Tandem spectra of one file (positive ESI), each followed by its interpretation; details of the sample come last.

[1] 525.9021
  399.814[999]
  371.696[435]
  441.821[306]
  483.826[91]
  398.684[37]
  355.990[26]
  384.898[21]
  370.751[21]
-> Likely inorganic or metal-containing ion. Retention 3247 s.

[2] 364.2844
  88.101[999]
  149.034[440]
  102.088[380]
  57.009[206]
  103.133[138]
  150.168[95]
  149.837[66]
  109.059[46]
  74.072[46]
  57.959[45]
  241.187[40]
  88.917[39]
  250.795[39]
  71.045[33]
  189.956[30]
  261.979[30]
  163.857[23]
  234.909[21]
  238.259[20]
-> Tentative composition C22H38NO3+. Much of the strong signal is not assigned to this ion. Retention 3247 s.

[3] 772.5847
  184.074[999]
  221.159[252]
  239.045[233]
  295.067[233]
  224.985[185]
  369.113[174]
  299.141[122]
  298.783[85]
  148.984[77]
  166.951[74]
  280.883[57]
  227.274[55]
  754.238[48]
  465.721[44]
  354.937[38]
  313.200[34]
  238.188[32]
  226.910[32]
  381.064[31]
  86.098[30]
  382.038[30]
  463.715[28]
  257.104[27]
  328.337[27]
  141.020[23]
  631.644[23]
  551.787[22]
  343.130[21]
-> Tentative composition C43H83NO8P+. Retention 3247 s.

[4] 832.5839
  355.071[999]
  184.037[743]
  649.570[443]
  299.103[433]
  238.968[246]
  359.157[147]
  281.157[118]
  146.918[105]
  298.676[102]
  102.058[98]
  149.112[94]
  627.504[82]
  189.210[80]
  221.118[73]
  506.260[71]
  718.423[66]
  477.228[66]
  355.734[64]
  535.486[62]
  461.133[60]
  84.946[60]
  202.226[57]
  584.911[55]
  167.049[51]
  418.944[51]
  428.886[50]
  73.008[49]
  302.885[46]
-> A weak lead: PC 40:7, C48H82NO8P, [M+H]+. This scan alone may not settle the call. Retention 3247 s.

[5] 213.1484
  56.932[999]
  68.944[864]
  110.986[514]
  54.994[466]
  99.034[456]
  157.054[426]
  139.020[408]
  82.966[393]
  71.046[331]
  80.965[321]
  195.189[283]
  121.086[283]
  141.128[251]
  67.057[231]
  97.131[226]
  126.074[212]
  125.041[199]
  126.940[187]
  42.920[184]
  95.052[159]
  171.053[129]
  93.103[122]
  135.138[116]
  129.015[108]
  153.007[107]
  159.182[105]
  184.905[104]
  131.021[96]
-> Tentative composition C12H21O3+. Much of the strong signal is not assigned to this ion. Retention 3250 s.

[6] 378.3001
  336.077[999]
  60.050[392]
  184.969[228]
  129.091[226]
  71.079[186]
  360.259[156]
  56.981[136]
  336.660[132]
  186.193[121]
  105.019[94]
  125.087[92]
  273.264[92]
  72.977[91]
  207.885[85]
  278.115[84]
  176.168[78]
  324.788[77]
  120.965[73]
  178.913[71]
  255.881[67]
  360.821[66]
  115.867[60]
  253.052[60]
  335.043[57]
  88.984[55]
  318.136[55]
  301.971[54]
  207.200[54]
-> Tentative composition C23H40NO3+. Much of the strong signal is not assigned to this ion. Retention 3250 s.

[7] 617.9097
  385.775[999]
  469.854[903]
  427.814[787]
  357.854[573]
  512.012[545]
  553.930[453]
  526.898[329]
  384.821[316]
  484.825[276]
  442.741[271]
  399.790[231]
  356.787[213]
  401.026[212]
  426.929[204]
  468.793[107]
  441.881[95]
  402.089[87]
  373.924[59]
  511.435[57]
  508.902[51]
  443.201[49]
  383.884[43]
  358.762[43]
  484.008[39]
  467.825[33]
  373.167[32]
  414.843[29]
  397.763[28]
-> Likely inorganic or metal-containing ion. Retention 3255 s.

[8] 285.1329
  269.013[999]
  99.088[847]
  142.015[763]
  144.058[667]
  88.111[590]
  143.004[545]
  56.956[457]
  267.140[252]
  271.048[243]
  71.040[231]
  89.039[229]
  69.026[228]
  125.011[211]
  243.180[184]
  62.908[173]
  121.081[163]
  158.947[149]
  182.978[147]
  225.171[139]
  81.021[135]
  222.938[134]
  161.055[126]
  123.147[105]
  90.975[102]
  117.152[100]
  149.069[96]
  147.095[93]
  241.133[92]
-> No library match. No formula scored well. Retention 3256 s.

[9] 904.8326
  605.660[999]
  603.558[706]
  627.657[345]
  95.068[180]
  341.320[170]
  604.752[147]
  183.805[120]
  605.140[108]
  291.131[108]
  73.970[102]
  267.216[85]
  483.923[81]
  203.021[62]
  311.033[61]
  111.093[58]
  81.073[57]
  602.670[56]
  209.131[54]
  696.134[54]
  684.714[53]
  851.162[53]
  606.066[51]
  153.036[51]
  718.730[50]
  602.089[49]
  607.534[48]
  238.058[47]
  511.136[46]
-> Main product ions: 605.660 C42H85O+, 341.320 C25H41+, 209.131 C16H17+. Tentative composition C57H110NO6+. Likely class: Glycerolipids. Retention 3256 s.

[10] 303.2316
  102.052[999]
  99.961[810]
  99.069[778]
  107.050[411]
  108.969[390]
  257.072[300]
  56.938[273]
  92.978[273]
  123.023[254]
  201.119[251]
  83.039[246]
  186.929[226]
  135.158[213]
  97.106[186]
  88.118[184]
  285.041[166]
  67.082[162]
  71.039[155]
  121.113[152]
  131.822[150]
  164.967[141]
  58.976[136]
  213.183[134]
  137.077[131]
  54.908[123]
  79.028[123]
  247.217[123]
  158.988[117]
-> Tentative composition C20H31O2+. Much of the strong signal is not assigned to this ion. Retention 3259 s.

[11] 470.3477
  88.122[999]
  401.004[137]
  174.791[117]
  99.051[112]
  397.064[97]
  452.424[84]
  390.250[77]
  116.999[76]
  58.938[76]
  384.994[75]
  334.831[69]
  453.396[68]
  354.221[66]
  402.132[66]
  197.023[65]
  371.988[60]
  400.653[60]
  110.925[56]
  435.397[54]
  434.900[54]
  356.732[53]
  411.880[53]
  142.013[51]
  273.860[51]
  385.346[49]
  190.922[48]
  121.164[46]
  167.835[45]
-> Tentative composition C26H48NO6+. Much of the strong signal is not assigned to this ion. Retention 3261 s.

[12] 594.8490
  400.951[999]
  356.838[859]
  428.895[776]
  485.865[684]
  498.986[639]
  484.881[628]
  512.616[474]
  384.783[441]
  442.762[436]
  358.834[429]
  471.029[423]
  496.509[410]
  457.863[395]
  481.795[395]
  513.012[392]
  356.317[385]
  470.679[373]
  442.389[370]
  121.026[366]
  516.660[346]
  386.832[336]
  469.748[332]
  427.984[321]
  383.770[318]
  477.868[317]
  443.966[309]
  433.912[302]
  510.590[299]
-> Likely inorganic or metal-containing ion. Retention 3261 s.

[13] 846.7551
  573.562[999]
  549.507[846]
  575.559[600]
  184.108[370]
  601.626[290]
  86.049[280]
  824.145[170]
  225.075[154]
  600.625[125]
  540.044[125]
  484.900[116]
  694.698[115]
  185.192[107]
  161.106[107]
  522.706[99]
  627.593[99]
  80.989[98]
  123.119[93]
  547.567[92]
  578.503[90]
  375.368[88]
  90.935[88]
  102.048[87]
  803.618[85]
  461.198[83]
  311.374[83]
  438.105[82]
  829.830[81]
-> Fragments: 601.626 C42H81O+, 225.075 C11H13O5+. Tentative composition C53H100NO6+. Retention 3261 s.

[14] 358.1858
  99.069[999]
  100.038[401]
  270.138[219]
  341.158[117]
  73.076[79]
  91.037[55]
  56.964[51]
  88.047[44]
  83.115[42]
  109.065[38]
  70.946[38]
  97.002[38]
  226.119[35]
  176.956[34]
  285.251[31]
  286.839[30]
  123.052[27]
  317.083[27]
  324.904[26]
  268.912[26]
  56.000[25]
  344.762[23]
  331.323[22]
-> Tentative composition C17H28NO7+. This scan alone may not settle the call. Retention 3261 s.

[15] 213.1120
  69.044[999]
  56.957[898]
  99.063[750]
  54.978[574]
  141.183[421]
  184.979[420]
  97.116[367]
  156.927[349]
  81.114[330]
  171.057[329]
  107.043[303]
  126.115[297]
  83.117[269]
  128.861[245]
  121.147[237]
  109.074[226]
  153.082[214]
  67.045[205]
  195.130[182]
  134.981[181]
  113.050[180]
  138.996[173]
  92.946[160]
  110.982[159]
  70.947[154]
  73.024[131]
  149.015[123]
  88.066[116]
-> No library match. No formula scored well. Retention 3261 s.

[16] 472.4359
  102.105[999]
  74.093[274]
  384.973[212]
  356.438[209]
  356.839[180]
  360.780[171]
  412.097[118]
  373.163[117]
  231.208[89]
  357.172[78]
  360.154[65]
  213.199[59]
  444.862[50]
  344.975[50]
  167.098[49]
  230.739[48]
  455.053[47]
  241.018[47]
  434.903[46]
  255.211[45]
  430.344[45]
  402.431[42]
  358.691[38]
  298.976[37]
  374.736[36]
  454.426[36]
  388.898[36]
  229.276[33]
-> Tentative composition C28H58NO4+. Retention 3262 s.

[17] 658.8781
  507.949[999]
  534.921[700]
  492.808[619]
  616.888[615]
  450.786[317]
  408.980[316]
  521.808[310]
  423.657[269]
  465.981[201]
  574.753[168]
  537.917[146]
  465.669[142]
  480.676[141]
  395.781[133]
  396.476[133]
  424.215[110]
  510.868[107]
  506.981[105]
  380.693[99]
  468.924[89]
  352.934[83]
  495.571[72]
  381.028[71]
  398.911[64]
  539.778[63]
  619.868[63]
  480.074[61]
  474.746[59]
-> Likely inorganic or metal-containing ion. Retention 3262 s.

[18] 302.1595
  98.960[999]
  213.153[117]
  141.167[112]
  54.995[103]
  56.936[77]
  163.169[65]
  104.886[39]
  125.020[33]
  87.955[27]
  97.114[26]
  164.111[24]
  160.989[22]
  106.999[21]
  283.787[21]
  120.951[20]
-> Composition C14H24NO6+; not identified further. This scan alone may not settle the call. Much of the strong signal is not assigned to this ion. Retention 3262 s.

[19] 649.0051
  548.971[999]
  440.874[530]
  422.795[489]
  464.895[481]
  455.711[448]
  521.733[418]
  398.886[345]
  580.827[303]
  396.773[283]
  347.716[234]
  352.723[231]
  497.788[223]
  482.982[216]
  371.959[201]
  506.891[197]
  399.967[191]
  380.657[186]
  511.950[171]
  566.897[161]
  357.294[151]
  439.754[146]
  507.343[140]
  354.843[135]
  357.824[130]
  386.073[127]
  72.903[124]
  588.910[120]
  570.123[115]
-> Likely inorganic or metal-containing ion. Retention 3262 s.

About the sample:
Organism or sample type: Homo sapiens
Acquired on: Orbitrap Eclipse
Method: MS/MS in quadrupole linear ion trap
Material: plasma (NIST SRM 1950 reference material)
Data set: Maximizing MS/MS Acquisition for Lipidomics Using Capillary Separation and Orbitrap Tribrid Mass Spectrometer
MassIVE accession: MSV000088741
